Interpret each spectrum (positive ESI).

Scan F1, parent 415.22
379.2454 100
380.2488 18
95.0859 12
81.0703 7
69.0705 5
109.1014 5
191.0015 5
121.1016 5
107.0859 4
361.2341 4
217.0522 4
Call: Fragments with one fitting formula: 109.1014 C8H13+, 95.0859 C7H11+, 81.0703 C6H9+. No confident formula. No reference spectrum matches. Eluted at 5.5 min.

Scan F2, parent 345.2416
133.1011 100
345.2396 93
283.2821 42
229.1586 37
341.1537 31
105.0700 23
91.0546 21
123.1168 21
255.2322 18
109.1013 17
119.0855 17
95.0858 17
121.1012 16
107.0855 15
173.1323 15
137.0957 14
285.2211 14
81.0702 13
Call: Fragments with one fitting formula: 173.1323 C13H17+, 123.1168 C9H15+, 119.0855 C9H11+, 109.1013 C8H13+, 107.0855 C8H11+, 105.0700 C8H9+, 95.0858 C7H11+, 91.0546 C7H7+, 81.0702 C6H9+. Possible markers: 91.0546 (benzyl or tropylium). No confident formula. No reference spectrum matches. Eluted at 5.5 min.

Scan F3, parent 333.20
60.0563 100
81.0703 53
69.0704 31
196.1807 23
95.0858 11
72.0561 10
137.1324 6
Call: Fragments with one fitting formula: 137.1324 C10H17+, 95.0858 C7H11+, 81.0703 C6H9+, 72.0561 C2H6N3+, 69.0704 C5H9+. No confident formula. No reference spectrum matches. Eluted at 5.5 min.

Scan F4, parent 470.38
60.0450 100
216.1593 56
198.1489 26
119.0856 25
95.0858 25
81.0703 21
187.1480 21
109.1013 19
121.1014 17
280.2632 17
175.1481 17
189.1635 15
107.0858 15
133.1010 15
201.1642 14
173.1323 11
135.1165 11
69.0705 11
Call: Fragments with one fitting formula: 173.1323 C13H17+, 119.0856 C9H11+, 109.1013 C8H13+, 107.0858 C8H11+, 95.0858 C7H11+, 81.0703 C6H9+, 69.0705 C5H9+, 60.0450 C2H6NO+. No confident formula. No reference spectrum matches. Eluted at 5.5 min.

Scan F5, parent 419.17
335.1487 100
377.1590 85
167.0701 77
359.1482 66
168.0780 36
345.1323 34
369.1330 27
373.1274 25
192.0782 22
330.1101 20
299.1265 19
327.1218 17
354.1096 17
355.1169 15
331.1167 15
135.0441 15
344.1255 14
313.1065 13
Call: No confident formula. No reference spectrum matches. Eluted at 5.5 min.

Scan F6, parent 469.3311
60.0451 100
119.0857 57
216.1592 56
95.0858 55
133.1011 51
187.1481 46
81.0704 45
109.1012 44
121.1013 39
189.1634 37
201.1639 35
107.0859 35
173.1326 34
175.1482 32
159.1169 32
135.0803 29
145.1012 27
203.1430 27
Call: Fragments with one fitting formula: 173.1326 C13H17+, 159.1169 C12H15+, 145.1012 C11H13+, 135.0803 C9H11O+, 119.0857 C9H11+, 109.1012 C8H13+, 107.0859 C8H11+, 95.0858 C7H11+, 81.0704 C6H9+. No confident formula. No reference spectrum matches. Eluted at 5.6 min.

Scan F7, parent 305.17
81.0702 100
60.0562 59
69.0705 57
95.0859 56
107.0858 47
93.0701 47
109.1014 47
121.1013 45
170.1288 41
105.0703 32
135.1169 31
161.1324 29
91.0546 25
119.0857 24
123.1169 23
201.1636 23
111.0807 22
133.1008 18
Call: Fragments with one fitting formula: 170.1288 C8H16N3O+, 161.1324 C12H17+, 123.1169 C9H15+, 119.0857 C9H11+, 111.0807 C7H11O+, 109.1014 C8H13+, 107.0858 C8H11+, 105.0703 C8H9+, 95.0859 C7H11+, 93.0701 C7H9+, 91.0546 C7H7+, 81.0702 C6H9+, 69.0705 C5H9+. Possible markers: 91.0546 (benzyl or tropylium). No confident formula. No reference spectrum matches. Eluted at 5.6 min.

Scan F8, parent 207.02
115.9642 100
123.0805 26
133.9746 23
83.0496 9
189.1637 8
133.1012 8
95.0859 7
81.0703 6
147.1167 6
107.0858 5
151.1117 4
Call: Likely inorganic or metal-containing ion. This scan alone may not settle the call. Eluted at 5.6 min.

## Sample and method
Source: Euphorbiaceae
MS platform: Q-Exactive Plus
Preparation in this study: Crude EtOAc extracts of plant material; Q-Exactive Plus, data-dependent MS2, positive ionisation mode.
Material: plant crude extract
Method: Q-Exactive Plus, ddMS2, positive mode
Setting: New Caledonia
Extract: ethyl acetate
Data set: New Caledonian Euphorbiaceae part1
